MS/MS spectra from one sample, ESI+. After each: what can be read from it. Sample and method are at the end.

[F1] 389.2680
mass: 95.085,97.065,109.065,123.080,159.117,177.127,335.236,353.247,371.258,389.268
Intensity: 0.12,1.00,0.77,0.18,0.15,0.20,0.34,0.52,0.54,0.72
label: C7H11+,C6H9O+,C7H9O+,C8H11O+,C12H15+,C12H17O+,C24H31O+ loss of 3 H2O,C24H33O2+ loss of 2 H2O,C24H35O3+ loss of H2O,C24H37O4+ precursor
-> Tentatively 12beta-Hydroxy-3-oxochol-4-en-24-oic Acid, CC(CCC(=O)O)C1CCC2C3CCC4=CC(=O)CCC4(C)C3CC(O)C12C or a related isomer (C24H36O4, [M+H]+). (p = 0.51). RT = 5.2 min.
Possible structures for C24H36O4 [M+H]+ (probability): 12beta-Hydroxy-3-oxochol-4-en-24-oic Acid, CC(CCC(=O)O)C1CCC2C3CCC4=CC(=O)CCC4(C)C3CC(O)C12C 34% | 7alpha-hydroxy-3-oxochol-4-en-24-oate, CC(CCC(=O)O)C1CCC2C3C(O)CC4=CC(=O)CCC4(C)C3CCC12C 9% | CC(CCC(=O)O)C1CCC2C3CCC4=CC(=O)CCC4(C)C3(O)CCC12C 6% | 6beta-Hydroxy-3-oxochol-4-en-24-oic Acid, CC(CCC(=O)O)C1CCC2C3CC(O)C4=CC(=O)CCC4(C)C3CCC12C 6% | something else 45%

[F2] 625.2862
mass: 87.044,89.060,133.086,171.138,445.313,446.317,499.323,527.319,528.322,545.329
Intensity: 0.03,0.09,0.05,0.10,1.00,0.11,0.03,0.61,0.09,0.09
label: -,C4H9O2+,-,C10H19O2+,C22H46NaO7+ loss of C4H4O6S,-,-,C26H48NaO9+ loss of H2O4S,-,C26H50NaO10+ loss of SO3
-> Likely formula C26H50O13S ([M+Na]+, ion C26H50NaO13S+). This ion alone may not settle the call. (p = 0.89). RT = 5.2 min

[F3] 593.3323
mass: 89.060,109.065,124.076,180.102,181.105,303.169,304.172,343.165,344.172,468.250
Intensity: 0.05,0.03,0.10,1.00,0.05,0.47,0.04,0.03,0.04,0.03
label: -,-,C7H10NO+,C10H14NO2+,-,C17H23N2O3+,-,-,-,-
-> Tentatively Urobilinogen, CCC1=C(C)C(Cc2[nH]c(Cc3[nH]c(CC4NC(=O)C(C)=C4CC)c(C)c3CCC(=O)O)c(CCC(=O)O)c2C)NC1=O (C33H44N4O6, [M+H]+). Likely class: Tetrapyrroles and derivatives. (p = 0.68). RT = 5.1 min.
Possible structures for C33H44N4O6 [M+H]+ (probability): Urobilinogen, CCC1=C(C)C(Cc2[nH]c(Cc3[nH]c(CC4NC(=O)C(C)=C4CC)c(C)c3CCC(=O)O)c(CCC(=O)O)c2C)NC1=O 68% | CCC1=C(C)C(Cc2[nH]c(Cc3[nH]c(CC4NC(=O)C(CC)=C4C)c(C)c3CCC(=O)O)c(CCC(=O)O)c2C)NC1=O 6% | something else 26%

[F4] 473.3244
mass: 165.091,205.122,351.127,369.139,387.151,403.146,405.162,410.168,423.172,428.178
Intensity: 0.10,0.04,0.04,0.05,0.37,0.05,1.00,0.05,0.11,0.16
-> Best ion formula, uncertain: C29H45O5+. This scan alone may not settle the call. Much of the strong signal is not assigned to this ion. RT = 5.2 min

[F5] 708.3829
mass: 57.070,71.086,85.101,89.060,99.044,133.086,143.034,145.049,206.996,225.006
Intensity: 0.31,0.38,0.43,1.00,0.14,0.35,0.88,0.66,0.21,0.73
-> Fragments with one fitting formula: 99.044 C5H7O2+, 89.060 C4H9O2+, 85.101 C6H13+, 71.086 C5H11+, 57.070 C4H9+. RT = 5.3 min

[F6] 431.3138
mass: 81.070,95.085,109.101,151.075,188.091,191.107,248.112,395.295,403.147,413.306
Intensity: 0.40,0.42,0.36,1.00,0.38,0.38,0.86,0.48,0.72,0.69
label: C6H9+,C7H11+,C8H13+,C9H11O2+,-,C12H15O2+,-,C27H39O2+ loss of 2 H2O,-,C27H41O3+ loss of H2O
-> Best ion formula, uncertain: C27H43O4+. (p = 0.80). RT = 5.2 min

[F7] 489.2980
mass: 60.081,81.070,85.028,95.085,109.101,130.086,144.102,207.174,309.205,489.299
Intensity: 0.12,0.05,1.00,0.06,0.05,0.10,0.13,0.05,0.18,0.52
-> Fragments with one fitting formula: 144.102 C7H14NO2+, 130.086 C6H12NO2+, 95.085 C7H11+, 85.028 C4H5O2+, 60.081 C3H10N+. Ranked ion formulas (unconfirmed): C24H45N2O6S+ 0.29. RT = 5.0 min

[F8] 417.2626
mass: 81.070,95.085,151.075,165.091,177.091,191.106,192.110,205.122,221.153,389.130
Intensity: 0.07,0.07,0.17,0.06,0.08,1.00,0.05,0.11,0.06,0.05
label: C6H9+,C7H11+,C9H11O2+,C10H13O2+,C11H13O2+,C12H15O2+,-,C13H17O2+,C14H21O2+ loss of C11H16O3,-
-> Best ion formula, uncertain: C25H37O5+. (p = 0.78). RT = 5.1 min

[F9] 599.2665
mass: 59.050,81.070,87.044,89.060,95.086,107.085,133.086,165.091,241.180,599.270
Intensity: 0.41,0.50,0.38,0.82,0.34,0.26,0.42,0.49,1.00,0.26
label: C3H7O+,C6H9+,C4H7O2+,C4H9O2+,C7H11+,C8H11+,-,C10H13O2+,C14H25O3+,C27H44NaO13+ precursor
-> Likely formula C27H44O13 ([M+Na]+, ion C27H44NaO13+). This ion alone may not settle the call. (p = 0.72). RT = 5.1 min

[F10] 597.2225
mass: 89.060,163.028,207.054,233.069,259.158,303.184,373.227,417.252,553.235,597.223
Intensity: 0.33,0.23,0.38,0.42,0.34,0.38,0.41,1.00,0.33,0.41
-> Precursor loses CO2 to 553.235. Fragments with one fitting formula: 89.060 C4H9O2+. RT = 5.2 min

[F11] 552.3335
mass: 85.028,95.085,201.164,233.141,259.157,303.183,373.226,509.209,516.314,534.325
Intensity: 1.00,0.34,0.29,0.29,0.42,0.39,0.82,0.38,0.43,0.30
label: C4H5O2+,C7H11+,C15H21+,C14H19NO2+•,C16H21NO2+•,C18H25NO3+•,-,-,C30H46NO4S+ loss of 2 H2O,C30H48NO5S+ loss of H2O
-> Best ion formula, uncertain: C30H50NO6S+. (p = 0.81). RT = 5.1 min

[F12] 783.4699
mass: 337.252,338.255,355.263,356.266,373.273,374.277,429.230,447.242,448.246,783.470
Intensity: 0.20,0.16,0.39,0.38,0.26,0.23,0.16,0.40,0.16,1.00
label: C24H33O+,-,C24H35O2+,-,-,-,-,C18H39O12+,-,C36H72NaO16+ precursor
-> Tentatively CCCCCCCC(=O)OCCOCCOCCOCCOCCOCCOCCOCCOCCOCCOCCOCCOCCOCCO (C36H72O16, [M+Na]+). This ion alone may not settle the call. (p = 0.52). RT = 5.3 min

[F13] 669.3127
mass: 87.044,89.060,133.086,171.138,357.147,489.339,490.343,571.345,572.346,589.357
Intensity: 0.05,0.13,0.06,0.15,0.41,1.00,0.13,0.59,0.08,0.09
label: C4H7O2+,C4H9O2+,-,C10H19O2+,-,C24H50NaO8+ loss of C4H4O6S,-,C28H52NaO10+ loss of H2O4S,-,C28H54NaO11+ loss of SO3
-> Best ion formula, uncertain: C28H54NaO14S+. (p = 0.51). RT = 5.3 min

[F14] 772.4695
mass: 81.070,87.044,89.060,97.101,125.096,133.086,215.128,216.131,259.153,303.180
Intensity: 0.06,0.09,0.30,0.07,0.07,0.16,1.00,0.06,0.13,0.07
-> Fragments with one fitting formula: 97.101 C7H13+, 89.060 C4H9O2+, 87.044 C4H7O2+, 81.070 C6H9+. RT = 5.1 min

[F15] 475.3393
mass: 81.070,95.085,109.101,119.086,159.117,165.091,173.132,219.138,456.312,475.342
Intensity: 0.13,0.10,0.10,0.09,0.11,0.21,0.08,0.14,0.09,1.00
label: C6H9+,C7H11+,C8H13+,C9H11+,C12H15+,C10H13O2+,C13H17+,C14H19O2+,-,C27H48NaO5+ precursor
-> Best ion formula, uncertain: C27H48NaO5+. (p = 0.59). RT = 5.0 min

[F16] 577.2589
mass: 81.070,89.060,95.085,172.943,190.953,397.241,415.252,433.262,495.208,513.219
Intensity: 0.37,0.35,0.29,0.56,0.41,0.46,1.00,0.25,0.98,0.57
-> Fragments with one fitting formula: 95.085 C7H11+, 89.060 C4H9O2+, 81.070 C6H9+. RT = 5.0 min

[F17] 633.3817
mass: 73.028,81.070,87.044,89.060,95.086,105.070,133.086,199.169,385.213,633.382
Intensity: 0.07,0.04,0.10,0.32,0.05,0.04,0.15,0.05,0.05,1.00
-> Fragments with one fitting formula: 105.070 C8H9+, 95.086 C7H11+, 89.060 C4H9O2+, 87.044 C4H7O2+, 81.070 C6H9+, 73.028 C3H5O2+. RT = 5.1 min

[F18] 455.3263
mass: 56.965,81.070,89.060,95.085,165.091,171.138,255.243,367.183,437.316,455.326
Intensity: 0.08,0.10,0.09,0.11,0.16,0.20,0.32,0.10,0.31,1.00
label: -,C6H9+,-,C7H11+,C10H13O2+,C10H19O2+,C15H31N2O+,-,C28H41N2O2+ loss of H2O,C28H43N2O3+ precursor
-> Best ion formula, uncertain: C28H43N2O3+. (p = 0.84). RT = 5.3 min

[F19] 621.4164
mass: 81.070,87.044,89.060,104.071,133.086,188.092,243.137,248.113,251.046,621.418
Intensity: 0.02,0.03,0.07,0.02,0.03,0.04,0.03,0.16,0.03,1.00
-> Best ion formula, uncertain: C30H62NaO11+. This scan alone may not settle the call. RT = 5.1 min

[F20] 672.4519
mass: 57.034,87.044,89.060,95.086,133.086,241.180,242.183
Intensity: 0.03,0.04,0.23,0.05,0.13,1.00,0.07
label: -,-,C4H9O2+,C7H11+,-,C14H25O3+,-
-> Likely formula C32H62O13 ([M+NH4]+, ion C32H66NO13+). (p = 0.86). RT = 5.1 min

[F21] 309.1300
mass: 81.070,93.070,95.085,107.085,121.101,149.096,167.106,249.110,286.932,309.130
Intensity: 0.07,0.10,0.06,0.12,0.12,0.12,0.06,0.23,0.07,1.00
label: C6H9+,C7H9+,C7H11+,C8H11+,C9H13+ loss of C5H9NaO6,C10H13O+ loss of C4H9NaO5,C10H15O2+ loss of C4H7NaO4,C12H18NaO4+ loss of C2H4O2,-,C14H22NaO6+ precursor
-> Likely formula C14H22O6 ([M+Na]+, ion C14H22NaO6+). (p = 0.72). RT = 5.1 min

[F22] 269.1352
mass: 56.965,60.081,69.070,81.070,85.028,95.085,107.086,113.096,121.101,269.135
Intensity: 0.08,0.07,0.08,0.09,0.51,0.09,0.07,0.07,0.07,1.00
label: -,-,C5H9+,C6H9+ loss of C6H13NaO5,C4H5O2+ loss of C8H17NaO3,C7H11+ loss of C5H11NaO5,C8H11+ loss of C4H11NaO5,C7H13O+ loss of C5H9NaO4,C9H13+ loss of C3H9NaO5,C12H22NaO5+ precursor
-> Best ion formula, uncertain: C12H22NaO5+. This spectrum alone may not be enough to confirm it. (p = 0.57). RT = 5.0 min

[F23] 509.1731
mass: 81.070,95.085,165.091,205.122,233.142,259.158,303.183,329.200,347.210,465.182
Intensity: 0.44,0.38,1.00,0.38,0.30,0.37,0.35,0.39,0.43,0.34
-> Precursor loses CO2 to 465.182. Fragments with one fitting formula: 95.085 C7H11+, 81.070 C6H9+. Ranked ion formulas (unconfirmed): C27H29N2O6S+ 0.15. RT = 5.2 min

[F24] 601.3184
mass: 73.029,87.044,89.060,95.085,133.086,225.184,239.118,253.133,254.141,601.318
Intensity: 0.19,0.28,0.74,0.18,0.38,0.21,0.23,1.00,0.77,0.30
label: C3H5O2+,C4H7O2+,C4H9O2+,C7H11+,-,C14H25O2+,-,-,-,C28H50NaO12+ precursor
-> Likely formula C28H50O12 ([M+Na]+, ion C28H50NaO12+). This ion alone may not settle the call. (p = 0.72). RT = 5.0 min

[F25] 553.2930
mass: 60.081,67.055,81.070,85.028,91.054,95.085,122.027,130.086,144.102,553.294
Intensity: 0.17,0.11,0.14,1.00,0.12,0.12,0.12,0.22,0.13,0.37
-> Fragments with one fitting formula: 130.086 C6H12NO2+, 95.085 C7H11+, 91.054 C7H7+, 85.028 C4H5O2+, 81.070 C6H9+, 67.055 C5H7+, 60.081 C3H10N+. Ranked ion formulas (unconfirmed): C28H45N2O7S+ 0.23. RT = 5.2 min

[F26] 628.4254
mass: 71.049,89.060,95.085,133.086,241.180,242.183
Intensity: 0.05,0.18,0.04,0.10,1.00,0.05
label: C4H7O+,C4H9O2+,-,-,C14H25O3+,-
-> Likely formula C30H58O12 ([M+NH4]+, ion C30H62NO12+). (p = 0.85). RT = 5.1 min

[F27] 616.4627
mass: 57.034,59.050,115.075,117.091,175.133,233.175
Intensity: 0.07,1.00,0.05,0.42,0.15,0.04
label: C3H5O+,C3H7O+,C6H11O2+,C6H13O2+,C9H19O3+,-
-> [M+NH4]+ of C30H62O11, probably PPG (10), CC(O)COC(C)COC(C)COC(C)COC(C)COC(C)COC(C)COC(C)COC(C)COC(C)CO. (p = 0.81). RT = 5.1 min.
Possible structures for C30H62O11 [M+NH4]+ (probability): PPG (10), CC(O)COC(C)COC(C)COC(C)COC(C)COC(C)COC(C)COC(C)COC(C)COC(C)CO 81% | CC(O)COC(C)COC(C)COC(C)COC(C)COCC(C)OCC(C)OCC(C)OCC(C)OCC(C)O 6% | something else 13%

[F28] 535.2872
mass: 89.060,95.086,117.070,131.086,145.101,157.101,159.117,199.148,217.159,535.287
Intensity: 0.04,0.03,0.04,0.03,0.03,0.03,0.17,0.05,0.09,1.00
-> Fragments with one fitting formula: 159.117 C12H15+, 157.101 C12H13+, 145.101 C11H13+, 131.086 C10H11+, 117.070 C9H9+, 95.086 C7H11+, 89.060 C4H9O2+. RT = 5.2 min

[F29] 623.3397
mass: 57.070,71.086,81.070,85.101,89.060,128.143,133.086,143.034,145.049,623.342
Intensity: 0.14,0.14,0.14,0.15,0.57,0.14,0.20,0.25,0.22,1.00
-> Fragments with one fitting formula: 128.143 C8H18N+, 89.060 C4H9O2+, 85.101 C6H13+, 81.070 C6H9+, 71.086 C5H11+, 57.070 C4H9+. RT = 5.2 min

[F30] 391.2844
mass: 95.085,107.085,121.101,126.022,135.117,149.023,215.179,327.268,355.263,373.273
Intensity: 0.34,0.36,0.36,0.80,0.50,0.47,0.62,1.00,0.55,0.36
label: C7H11+,C8H11+,C9H13+,-,C10H15+,C8H5O3+,C16H23+ loss of C8H16O4,C23H35O+ loss of CH2O2 + H2O,C24H35O2+ loss of 2 H2O,C24H37O3+ loss of H2O
-> Likely formula C24H38O4 ([M+H]+, ion C24H39O4+). (p = 0.78). RT = 5.1 min.
Possible structures for C24H38O4 [M+H]+ (probability): 3alpha,12beta-Dihydroxy-5beta-chol-9(11)-en-24-oic Acid, CC(CCC(=O)O)C1CCC2C3CCC4CC(O)CCC4(C)C3=CC(O)C12C 30% | 7beta-Hydroxy-12-oxo-5beta-cholan-24-oic Acid, CC(CCC(=O)O)C1CCC2C3C(O)CC4CCCCC4(C)C3CC(=O)C12C 8% | 3a,7k-chenodeoxy-cholic-acid, CC(CCC(=O)O)C1CCC2C3C(=O)CC4CC(O)CCC4(C)C3CCC12C 5% | CC(CC(O)C(=O)O)C1CCC2C3CCC4CCCCC4(C)C3CC(=O)C12C 4% | something else 53%

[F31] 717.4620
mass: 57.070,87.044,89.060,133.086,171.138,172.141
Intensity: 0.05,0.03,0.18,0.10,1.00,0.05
label: C4H9+,-,C4H9O2+,-,C10H19O2+,-
-> [M+H]+ of C34H68O15, probably CCCCCCCC(=O)OCCOCCOCCOCCOCCOCCOCCOCCOCCOCCOCCOCCOCCO. Likely class: Fatty Acyls. (p = 0.74). RT = 5.3 min.
Possible structures for C34H68O15 [M+H]+ (probability): CCCCCCCC(=O)OCCOCCOCCOCCOCCOCCOCCOCCOCCOCCOCCOCCOCCO 74% | something else 26%

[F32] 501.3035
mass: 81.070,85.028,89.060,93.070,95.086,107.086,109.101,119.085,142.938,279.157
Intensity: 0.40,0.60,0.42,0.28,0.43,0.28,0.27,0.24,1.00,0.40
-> Fragments with one fitting formula: 119.085 C9H11+, 109.101 C8H13+, 107.086 C8H11+, 95.086 C7H11+, 93.070 C7H9+, 89.060 C4H9O2+, 85.028 C4H5O2+, 81.070 C6H9+. RT = 5.0 min

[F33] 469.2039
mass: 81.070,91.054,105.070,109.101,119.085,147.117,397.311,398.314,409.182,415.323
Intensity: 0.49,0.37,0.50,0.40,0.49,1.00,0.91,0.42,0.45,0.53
label: C6H9+,C7H7+,C8H9+,C8H13+,C9H11+,C11H15+,-,-,C19H30NaO8+ loss of C2H4O2,-
-> Likely formula C21H34O10 ([M+Na]+, ion C21H34NaO10+). (p = 0.76). RT = 5.0 min

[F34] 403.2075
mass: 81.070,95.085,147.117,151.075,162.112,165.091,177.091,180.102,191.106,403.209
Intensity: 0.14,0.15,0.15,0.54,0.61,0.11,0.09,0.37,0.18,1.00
label: C6H9+,C7H11+,C11H15+,C9H11O2+,-,C10H13O2+,C11H13O2+,-,C12H15O2+,C21H32NaO6+ precursor
-> Likely formula C21H32O6 ([M+Na]+, ion C21H32NaO6+). This scan alone may not settle the call. (p = 0.76). RT = 5.1 min

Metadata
Species: Homo sapiens
Instrument: Q Exactive
Study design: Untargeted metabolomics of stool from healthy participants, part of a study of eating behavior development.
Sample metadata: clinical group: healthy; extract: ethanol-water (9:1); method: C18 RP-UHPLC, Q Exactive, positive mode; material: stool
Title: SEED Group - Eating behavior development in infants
